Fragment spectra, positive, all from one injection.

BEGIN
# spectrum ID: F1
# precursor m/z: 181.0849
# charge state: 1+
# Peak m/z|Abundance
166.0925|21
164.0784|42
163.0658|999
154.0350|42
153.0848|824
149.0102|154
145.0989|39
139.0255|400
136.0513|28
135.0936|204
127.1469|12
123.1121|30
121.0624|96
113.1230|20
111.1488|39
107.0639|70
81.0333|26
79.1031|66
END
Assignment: Tentative composition C10H13O3+. This scan alone may not settle the call. Some main peaks are unassigned, so the spectrum may be mixed. Retention time: 11.2 min.

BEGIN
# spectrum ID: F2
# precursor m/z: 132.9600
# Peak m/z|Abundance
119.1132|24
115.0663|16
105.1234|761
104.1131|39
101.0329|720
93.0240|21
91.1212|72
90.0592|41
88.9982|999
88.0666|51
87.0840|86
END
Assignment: Reads as inorganic or metal-containing ion. This scan alone may not settle the call. Estimated probability 0.78. Retention time: 11.3 min.

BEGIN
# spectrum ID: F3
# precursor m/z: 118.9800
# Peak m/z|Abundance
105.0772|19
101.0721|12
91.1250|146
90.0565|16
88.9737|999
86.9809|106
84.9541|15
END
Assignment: Reads as inorganic or metal-containing ion. Estimated probability 0.65. Retention time: 10.7 min.

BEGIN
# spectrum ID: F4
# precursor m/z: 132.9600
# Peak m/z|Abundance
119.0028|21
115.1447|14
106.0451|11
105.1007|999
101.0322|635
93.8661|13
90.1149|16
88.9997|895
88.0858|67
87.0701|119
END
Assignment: Reads as inorganic or metal-containing ion. This scan alone may not settle the call. Estimated probability 0.78. Retention time: 10.7 min.

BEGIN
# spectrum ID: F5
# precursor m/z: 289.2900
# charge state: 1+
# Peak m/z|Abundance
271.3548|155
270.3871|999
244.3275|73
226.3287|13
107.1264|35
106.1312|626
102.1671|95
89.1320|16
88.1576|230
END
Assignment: Tentative composition C17H38NO2+. The selected precursor is its M+1 isotope peak. Retention time: 11.2 min.

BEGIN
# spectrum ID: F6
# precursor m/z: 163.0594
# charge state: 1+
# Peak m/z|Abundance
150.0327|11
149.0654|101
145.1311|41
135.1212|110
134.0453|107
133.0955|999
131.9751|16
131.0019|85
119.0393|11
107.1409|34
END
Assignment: Tentative composition C6H11O5+. This scan alone may not settle the call. Some main peaks are unassigned, so the spectrum may be mixed. Retention time: 10.9 min.

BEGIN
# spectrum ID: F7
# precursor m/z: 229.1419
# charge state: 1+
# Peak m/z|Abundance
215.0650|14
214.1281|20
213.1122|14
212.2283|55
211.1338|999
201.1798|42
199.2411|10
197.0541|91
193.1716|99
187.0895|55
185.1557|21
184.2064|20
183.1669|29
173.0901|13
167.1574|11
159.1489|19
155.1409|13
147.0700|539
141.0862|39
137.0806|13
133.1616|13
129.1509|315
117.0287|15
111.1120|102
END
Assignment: Tentative composition C12H21O4+. This scan alone may not settle the call. Estimated probability 0.80. Retention time: 10.6 min.
Peak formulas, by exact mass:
- m/z 211.1338 C12H19O3+

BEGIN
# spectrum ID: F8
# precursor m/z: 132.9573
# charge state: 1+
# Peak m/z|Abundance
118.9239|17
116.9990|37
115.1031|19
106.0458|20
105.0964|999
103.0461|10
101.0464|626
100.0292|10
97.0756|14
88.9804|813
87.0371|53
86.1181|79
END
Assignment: Reads as inorganic or metal-containing ion. This scan alone may not settle the call. Estimated probability 0.63. Retention time: 10.6 min.

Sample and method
Species: Homo sapiens
Mass spectrometer: LTQ Orbitrap Velos (Thermo Scientific)
This injection: material: maternal plasma
Data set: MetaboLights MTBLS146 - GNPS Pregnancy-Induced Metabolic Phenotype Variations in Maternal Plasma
Keywords: Homo sapiens
Accession: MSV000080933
